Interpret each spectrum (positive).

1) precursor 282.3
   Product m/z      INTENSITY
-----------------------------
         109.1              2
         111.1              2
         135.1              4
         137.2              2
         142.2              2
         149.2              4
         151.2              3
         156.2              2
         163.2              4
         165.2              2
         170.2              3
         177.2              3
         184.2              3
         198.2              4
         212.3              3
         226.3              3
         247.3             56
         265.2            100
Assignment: Tentative composition C18H36NO+. This spectrum alone may not be enough to confirm it. Retention time: 14.9 min. CE 35.

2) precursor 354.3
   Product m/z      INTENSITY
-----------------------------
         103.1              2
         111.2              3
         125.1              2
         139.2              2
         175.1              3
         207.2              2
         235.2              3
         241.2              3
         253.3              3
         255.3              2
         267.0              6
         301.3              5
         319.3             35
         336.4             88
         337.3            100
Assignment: Tentative composition C22H44NO2+. This spectrum alone may not be enough to confirm it. Retention time: 14.9 min. CE 35.

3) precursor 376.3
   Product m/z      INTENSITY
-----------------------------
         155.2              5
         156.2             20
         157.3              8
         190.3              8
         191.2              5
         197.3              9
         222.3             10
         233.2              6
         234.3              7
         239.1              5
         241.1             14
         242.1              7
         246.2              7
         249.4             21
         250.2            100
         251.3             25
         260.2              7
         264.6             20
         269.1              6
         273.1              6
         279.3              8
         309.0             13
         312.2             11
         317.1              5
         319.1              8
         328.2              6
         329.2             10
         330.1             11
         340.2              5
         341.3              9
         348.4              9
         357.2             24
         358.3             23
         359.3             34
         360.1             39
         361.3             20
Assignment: Tentative composition C24H42NO2+. This spectrum alone may not be enough to confirm it. Retention time: 14.9 min. CE 35.
